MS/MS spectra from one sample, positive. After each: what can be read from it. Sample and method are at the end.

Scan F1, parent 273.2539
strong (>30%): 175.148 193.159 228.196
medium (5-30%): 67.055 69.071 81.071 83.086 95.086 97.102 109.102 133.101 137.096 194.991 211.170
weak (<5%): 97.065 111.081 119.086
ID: Losses from the precursor: C2H7N to 228.196. By mass alone: 109.102 C8H13+, 97.102 C7H13+, 95.086 C7H11+, 83.086 C6H11+, 81.071 C6H9+. Formula candidates: C15H33N2O2+ 0.43. Retention time: 525 s.

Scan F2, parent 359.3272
strong (>30%): 172.133 [C9H18NO2+] 186.149 [C10H20NO2+] 279.232 296.259 [C18H34NO2+ (C2H9NO lost)]
medium (5-30%): 57.071 [C4H9+] 67.055 [C5H7+] 81.071 [C6H9+] 93.070 [C7H9+] 95.086 [C7H11+] 107.086 [C8H11+] 109.102 [C8H13+] 123.117 [C9H15+] 127.112 [C8H15O+] 135.081 [C9H11O+] 135.117 [C10H15+] 153.127 [C10H17O+] 155.106 [C9H15O2+] 169.123 [C10H17O2+] 170.117 [C9H16NO2+] 170.154 [C10H20NO+] 173.117 [C9H17O3+] 187.133 [C10H19O3+] 243.211 261.220 314.269 [C18H36NO3+ (C2H7N lost)] 317.853
weak (<5%): 56.940
ID: Best ion formula, uncertain: C20H43N2O3+. The call may need more than this one scan. Retention time: 611 s.

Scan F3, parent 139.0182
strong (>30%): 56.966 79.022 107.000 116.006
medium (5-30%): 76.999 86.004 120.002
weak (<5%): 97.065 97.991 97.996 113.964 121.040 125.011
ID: Likely calcium adduct ion: CaC4H7N2O+. Retention time: 628 s.

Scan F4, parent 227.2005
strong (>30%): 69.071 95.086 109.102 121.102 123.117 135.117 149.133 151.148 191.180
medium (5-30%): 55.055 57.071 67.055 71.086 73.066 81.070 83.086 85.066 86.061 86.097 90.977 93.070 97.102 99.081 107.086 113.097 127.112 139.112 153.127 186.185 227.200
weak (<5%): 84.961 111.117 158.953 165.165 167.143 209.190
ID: Losses from the precursor: 2 H2O to 191.180. By mass alone: 153.127 C10H17O+, 151.148 C11H19+, 139.112 C9H15O+, 127.112 C8H15O+, 123.117 C9H15+, 113.097 C7H13O+, 109.102 C8H13+, 99.081 C6H11O+, 97.102 C7H13+, 95.086 C7H11+, 83.086 C6H11+, 81.070 C6H9+. Retention time: 617 s.

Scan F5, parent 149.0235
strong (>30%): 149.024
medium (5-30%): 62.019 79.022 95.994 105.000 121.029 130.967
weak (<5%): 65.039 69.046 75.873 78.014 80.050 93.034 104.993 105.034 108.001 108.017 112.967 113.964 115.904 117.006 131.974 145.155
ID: Best ion formula, uncertain: C8H5O3+. Retention time: 554 s.

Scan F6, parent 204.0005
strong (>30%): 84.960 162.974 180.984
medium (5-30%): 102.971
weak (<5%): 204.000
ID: Likely inorganic or metal-containing ion. Retention time: 616 s.

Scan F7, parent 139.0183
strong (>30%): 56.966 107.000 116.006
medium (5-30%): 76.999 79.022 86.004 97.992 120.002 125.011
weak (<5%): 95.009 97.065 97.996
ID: Likely calcium adduct ion: CaC4H7N2O+. This scan alone may not settle the call. Retention time: 575 s.

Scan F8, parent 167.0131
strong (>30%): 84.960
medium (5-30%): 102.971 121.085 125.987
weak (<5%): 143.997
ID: Likely inorganic or metal-containing ion. Retention time: 608 s.

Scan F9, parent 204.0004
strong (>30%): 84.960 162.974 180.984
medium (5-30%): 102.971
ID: Likely inorganic or metal-containing ion. Retention time: 527 s.

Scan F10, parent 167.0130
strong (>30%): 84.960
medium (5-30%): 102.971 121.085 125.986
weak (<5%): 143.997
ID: Likely inorganic or metal-containing ion. This scan alone may not settle the call. Retention time: 556 s.

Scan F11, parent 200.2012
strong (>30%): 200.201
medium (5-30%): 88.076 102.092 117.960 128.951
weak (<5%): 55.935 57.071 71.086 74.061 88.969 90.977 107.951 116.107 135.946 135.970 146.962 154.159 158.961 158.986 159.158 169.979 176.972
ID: Composition C12H26NO+; not identified further. Retention time: 648 s.

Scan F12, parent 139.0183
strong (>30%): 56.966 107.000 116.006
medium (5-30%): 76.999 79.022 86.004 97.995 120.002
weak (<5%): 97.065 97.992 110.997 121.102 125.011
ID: Likely calcium adduct ion: CaC4H7N2O+. This scan alone may not settle the call. Retention time: 545 s.

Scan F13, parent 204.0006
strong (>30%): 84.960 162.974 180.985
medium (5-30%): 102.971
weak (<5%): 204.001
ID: Likely inorganic or metal-containing ion. Retention time: 571 s.

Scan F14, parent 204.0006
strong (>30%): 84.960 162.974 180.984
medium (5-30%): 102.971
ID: Likely inorganic or metal-containing ion. Retention time: 596 s.

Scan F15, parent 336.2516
strong (>30%): 194.116 [C9H17NNaO2+] 336.251 [C18H35NNaO3+ (precursor)]
medium (5-30%): 208.132 [C10H19NNaO2+]
weak (<5%): 80.948 87.974 88.119 111.862 129.933 161.201 173.062 197.975
ID: Composition C18H35NNaO3+; not identified further. This scan alone may not settle the call. Retention time: 610 s.
Chance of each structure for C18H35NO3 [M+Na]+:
- N-palmitoylglycine, CCCCCCCCCCCCCCCC(=O)NCC(=O)O 22%
- 9-(nonanoylamino)nonanoic Acid, CCCCCCCCC(=O)NCCCCCCCCC(=O)O 3%
- other 75%

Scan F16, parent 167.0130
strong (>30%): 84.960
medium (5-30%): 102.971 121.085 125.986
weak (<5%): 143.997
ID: Likely inorganic or metal-containing ion. Retention time: 587 s.

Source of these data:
Acquired on: Q Exactive
Sample: time: 0 h; extract: methanol-water 1:1; method: C18 reverse phase, positive ESI, Q Exactive; treatment: chemical mixture added; run type: medium control
Study: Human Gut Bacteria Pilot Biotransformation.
